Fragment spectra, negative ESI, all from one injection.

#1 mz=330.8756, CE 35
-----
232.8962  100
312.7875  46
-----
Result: Reads as inorganic or metal-containing ion. A better scan would help confirm this. (p = 0.78).

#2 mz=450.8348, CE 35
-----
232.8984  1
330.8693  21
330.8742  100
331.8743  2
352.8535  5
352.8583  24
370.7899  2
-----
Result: Reads as inorganic or metal-containing ion. (p = 0.80).

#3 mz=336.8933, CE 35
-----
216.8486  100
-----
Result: Reads as inorganic or metal-containing ion. A better scan would help confirm this. (p = 0.77).

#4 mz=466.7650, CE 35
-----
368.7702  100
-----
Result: Reads as inorganic or metal-containing ion. A better scan would help confirm this. (p = 0.78).

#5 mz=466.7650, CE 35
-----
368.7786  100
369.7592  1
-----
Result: Reads as inorganic or metal-containing ion. A better scan would help confirm this. (p = 0.78).

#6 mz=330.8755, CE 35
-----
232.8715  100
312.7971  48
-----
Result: Reads as inorganic or metal-containing ion. A better scan would help confirm this. (p = 0.78).

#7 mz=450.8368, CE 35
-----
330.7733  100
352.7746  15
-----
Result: Reads as inorganic or metal-containing ion. A better scan would help confirm this. (p = 0.78).

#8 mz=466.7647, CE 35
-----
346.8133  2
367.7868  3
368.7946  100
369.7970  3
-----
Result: Reads as inorganic or metal-containing ion. (p = 0.80).

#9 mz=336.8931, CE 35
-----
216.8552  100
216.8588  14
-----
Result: Reads as inorganic or metal-containing ion. A better scan would help confirm this. (p = 0.77).

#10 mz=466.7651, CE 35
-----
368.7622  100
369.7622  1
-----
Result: Reads as inorganic or metal-containing ion. A better scan would help confirm this. (p = 0.78).

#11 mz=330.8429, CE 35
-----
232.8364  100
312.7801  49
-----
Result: Reads as inorganic or metal-containing ion. A better scan would help confirm this. (p = 0.78).

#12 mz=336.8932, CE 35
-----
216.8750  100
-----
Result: Reads as inorganic or metal-containing ion. A better scan would help confirm this. (p = 0.77).

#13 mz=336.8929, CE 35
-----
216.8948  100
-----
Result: Reads as inorganic or metal-containing ion. A better scan would help confirm this. (p = 0.77).

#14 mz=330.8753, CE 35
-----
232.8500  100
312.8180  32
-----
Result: Reads as inorganic or metal-containing ion. (p = 0.80).

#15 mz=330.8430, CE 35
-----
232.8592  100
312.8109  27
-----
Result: Reads as inorganic or metal-containing ion. A better scan would help confirm this. (p = 0.78).

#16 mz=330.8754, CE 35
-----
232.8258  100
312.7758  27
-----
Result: Reads as inorganic or metal-containing ion. A better scan would help confirm this. (p = 0.78).

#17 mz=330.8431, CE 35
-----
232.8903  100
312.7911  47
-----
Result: Reads as inorganic or metal-containing ion. A better scan would help confirm this. (p = 0.78).

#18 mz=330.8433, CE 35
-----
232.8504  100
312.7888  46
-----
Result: Reads as inorganic or metal-containing ion. (p = 0.80).

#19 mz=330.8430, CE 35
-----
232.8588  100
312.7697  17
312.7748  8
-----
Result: Reads as inorganic or metal-containing ion. A better scan would help confirm this. (p = 0.78).
